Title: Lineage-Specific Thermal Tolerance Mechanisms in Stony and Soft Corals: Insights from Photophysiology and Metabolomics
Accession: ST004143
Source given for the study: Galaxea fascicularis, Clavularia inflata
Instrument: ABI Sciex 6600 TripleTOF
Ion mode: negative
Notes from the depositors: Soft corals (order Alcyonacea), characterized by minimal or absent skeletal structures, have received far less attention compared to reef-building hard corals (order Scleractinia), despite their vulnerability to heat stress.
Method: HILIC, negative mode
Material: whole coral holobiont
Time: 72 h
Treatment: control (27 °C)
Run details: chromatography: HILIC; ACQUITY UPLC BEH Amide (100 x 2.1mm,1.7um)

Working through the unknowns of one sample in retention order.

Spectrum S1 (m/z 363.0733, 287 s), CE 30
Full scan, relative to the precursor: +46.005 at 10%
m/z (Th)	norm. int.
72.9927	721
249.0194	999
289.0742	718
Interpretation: Best ion formula, uncertain: C17H15O9-. A better scan would help confirm this.
Fragment ions: 289.0742 C15H13O6- (C2H2O3 lost) | 72.9927 C2HO3-

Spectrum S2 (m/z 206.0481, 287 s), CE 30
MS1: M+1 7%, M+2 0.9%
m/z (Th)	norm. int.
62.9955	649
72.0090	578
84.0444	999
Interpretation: Best ion formula, uncertain: C7H12NO4S-.
Candidates for C7H13NO4S [M-H]-, with the chance of each: methyl 2-acetamido-3-(hydroxymethylsulfanyl)propanoate, COC(=O)C(CSCO)NC(C)=O 0.11 | something else 0.89
Fragment ions: 84.0444 C4H6NO- (C3H6O3S lost) | 72.0090 C2H2NO2- (C5H10O2S lost)

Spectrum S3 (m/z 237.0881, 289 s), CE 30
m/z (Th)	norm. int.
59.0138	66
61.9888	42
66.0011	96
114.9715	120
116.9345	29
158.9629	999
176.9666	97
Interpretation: Best ion formula, uncertain: C11H13N2O4-. Much of the strong signal is not assigned to this ion. The spectrum may be mixed.

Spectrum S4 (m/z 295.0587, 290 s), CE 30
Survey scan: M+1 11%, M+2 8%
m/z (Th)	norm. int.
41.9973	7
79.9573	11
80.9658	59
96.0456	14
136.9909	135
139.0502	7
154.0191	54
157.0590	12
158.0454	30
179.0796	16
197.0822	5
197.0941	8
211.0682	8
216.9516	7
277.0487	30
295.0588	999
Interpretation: Best ion formula, uncertain: C9H15N2O7S-.
Fragment ions: 295.0588 C9H15N2O7S- (precursor) | 277.0487 C9H13N2O6S- (H2O lost) | 197.0941 C9H13N2O3- (H2O4S lost) | 158.0454 C6H8NO4- (C3H7NO3S lost) | 154.0191 C3H8NO4S- (C6H7NO3 lost) | 139.0502 C6H7N2O2- (C3H8O5S lost) | 136.9909 C3H5O4S- (C6H10N2O3 lost) | 96.0456 C5H6NO- (C4H9NO6S lost) | 80.9658 HO3S- | 41.9973 CNO-

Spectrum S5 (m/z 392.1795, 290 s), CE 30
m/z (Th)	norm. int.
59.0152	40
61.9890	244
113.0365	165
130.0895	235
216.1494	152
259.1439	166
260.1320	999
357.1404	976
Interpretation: Precursor loses H2O + NH3 to 357.1404, C6H8O6 to 216.1494. No formula scored well. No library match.

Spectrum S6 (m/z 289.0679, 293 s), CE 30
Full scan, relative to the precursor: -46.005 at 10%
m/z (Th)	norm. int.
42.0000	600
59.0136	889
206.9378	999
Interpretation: The ion is C9H18ClO8-. This ion alone may not settle the call. Much of the strong signal is not assigned to this ion.

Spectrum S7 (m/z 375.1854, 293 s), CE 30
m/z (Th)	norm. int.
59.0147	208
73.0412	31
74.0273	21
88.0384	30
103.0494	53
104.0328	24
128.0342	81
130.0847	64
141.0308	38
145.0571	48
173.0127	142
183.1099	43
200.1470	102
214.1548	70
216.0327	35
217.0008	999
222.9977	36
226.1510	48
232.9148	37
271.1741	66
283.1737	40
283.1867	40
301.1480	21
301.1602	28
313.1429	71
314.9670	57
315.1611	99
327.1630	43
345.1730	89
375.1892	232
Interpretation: Fragments with one fitting formula: 103.0494 C3H7N2O2-, 59.0147 C2H3O2-. No formula scored well. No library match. The spectrum may be mixed.

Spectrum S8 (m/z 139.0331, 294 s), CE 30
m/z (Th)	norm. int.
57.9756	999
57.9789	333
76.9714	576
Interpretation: C6H7N2S-; most likely C6H8N2S as [M-H]-. No structure assigned.
Fragment ions: 57.9756 CNS- (C5H7N lost)

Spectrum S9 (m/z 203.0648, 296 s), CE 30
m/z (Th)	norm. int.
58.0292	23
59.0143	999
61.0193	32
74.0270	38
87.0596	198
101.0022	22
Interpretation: C7H11N2O5-; most likely C7H12N2O5 as [M-H]-. No structure assigned. The spectrum may be mixed.
Fragment ions: 59.0143 C2H3O2- (C5H8N2O3 lost)

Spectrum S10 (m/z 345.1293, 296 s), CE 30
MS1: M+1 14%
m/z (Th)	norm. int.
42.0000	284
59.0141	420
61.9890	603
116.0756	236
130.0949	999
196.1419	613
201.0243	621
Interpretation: Best ion formula, uncertain: C14H21N2O8-.

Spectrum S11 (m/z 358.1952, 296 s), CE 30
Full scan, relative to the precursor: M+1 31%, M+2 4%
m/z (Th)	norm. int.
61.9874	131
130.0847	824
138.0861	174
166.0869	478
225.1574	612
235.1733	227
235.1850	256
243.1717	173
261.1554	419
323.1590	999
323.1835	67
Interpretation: The ion is C16H28N3O6-. A better scan would help confirm this.
Fragment ions: 323.1590 C16H23N2O5- (H2O + NH3 lost) | 243.1717 C12H23N2O3- (C4H5NO3 lost) | 166.0869 C9H12NO2- (C7H16N2O4 lost)

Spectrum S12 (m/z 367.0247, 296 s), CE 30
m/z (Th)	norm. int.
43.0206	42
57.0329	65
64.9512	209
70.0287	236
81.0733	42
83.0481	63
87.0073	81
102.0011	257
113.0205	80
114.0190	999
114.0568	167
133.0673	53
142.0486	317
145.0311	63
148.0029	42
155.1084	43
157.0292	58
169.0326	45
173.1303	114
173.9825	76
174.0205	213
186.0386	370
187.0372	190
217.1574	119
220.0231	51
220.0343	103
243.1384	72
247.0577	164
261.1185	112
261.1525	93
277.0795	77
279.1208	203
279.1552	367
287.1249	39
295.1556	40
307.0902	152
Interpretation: Fragments with one fitting formula: 114.0568 C5H8NO2-, 114.0190 C4H4NO3-, 87.0073 C3H3O3-, 70.0287 C3H4NO-, 57.0329 C3H5O-. No formula scored well. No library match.

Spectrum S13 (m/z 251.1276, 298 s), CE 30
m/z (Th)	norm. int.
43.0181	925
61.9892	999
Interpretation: Best ion formula, uncertain: C14H19O4-. May be an in-source fragment.

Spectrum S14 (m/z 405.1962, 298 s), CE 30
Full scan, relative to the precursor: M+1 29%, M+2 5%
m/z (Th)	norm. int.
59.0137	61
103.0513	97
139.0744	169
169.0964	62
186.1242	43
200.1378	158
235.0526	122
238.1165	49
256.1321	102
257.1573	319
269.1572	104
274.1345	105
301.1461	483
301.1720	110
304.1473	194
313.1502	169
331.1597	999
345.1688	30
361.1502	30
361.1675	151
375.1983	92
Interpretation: Fragments with one fitting formula: 59.0137 C2H3O2-. Ranked ion formulas (unconfirmed): C20H29N4O3S-, score 0.22. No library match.

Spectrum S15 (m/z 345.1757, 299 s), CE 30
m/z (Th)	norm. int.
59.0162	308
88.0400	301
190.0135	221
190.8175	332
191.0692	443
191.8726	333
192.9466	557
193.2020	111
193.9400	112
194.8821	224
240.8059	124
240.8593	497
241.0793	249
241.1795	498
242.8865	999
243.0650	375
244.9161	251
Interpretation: Best ion formula, uncertain: C14H25N4O6-. A better scan would help confirm this. Much of the strong signal is not assigned to this ion.
